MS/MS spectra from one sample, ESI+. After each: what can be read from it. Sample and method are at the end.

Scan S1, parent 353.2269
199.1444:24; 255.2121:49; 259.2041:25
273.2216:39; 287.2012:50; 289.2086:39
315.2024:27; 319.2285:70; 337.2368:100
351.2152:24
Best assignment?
Losses from the precursor: CH2O2 + H2O to 289.2086. RT 5.0 min.

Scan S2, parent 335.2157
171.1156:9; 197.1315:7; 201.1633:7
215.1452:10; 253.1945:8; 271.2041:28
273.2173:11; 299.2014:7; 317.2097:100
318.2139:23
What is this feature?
Best ion formula, uncertain: C20H29O4+. What was isolated is the M+2 isotope of that ion. RT 5.0 min.

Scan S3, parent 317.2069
107.0915:13; 131.0877:14; 171.1193:18
201.1703:16; 215.1802:14 C16H23+; 243.1358:21 C16H19O2+
271.2059:100 C19H27O+; 272.2072:23; 273.2196:43 C19H29O+
300.2035:15
What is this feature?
Ion C20H29O3+, likely [M+H]+ of C20H28O3; structure open. This scan alone may not settle the call. RT 5.0 min.
Chance of each structure: 38% Gibberellin A12 aldehyde, C=C1CC23CC1CCC2C1(C)CCCC(C)(C(=O)O)C1C3C=O as [M+H]+ | 9% 7-oxo-13-epi-pimara-8,15-dien-18-oic acid, C=CC1(C)CCC2=C(C1)C(=O)CC1C(C)(C(=O)O)CCCC21C as [M+H]+ | 4% CC(C)C1(O)C=C2C(=O)CC3C(C)(C(=O)O)CCCC3(C)C2CC1 as [M+H-H2O]+ | 4% Rosenonolactone, C=CC1(C)CCC2(C)C(C1)C(=O)CC1C3(C)CCCC12OC3=O as [M+H]+ | 45% not listed

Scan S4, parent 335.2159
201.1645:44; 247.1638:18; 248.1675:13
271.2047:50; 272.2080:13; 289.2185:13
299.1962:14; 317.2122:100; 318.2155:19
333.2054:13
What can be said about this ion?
Best ion formula, uncertain: C15H31N2O6+. Another ion of the same compound would help confirm this. Much of the strong signal is not assigned to this ion. RT 5.1 min.

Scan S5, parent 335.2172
113.0969:15 C7H13O+; 169.1015:18 C13H13+; 185.1314:32 C14H17+
243.2099:13 C18H27+; 253.1964:14 C19H25+; 271.2059:56 C19H27O+
289.2158:47 C19H29O2+; 307.2224:14; 317.2131:15 C20H29O3+
335.2222:100 C20H31O4+ precursor
Annotation?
Best ion formula, uncertain: C20H31O4+. RT 4.9 min.

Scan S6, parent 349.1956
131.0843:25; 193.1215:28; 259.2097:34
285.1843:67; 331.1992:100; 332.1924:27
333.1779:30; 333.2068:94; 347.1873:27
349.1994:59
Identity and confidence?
No annotation. RT 4.8 min.

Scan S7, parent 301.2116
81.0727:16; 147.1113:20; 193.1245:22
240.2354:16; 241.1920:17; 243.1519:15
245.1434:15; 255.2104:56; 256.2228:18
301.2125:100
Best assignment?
Losses from the precursor: C2H4O2 to 241.1920. Low-mass fragments fit 147.1113 C6H15N2O2+. RT 4.8 min.

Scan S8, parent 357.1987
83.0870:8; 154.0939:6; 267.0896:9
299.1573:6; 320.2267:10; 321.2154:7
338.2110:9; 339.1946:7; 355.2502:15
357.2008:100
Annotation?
Best ion formula, uncertain: C20H30NaO4+. Another ion of the same compound would help confirm this. RT 4.9 min.

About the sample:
Source: Homo sapiens
Mass spectrometer: maXis
Preparation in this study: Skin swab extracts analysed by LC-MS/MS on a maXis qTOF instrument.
Sample: material: skin swab extract
Title: skin swabs
MassIVE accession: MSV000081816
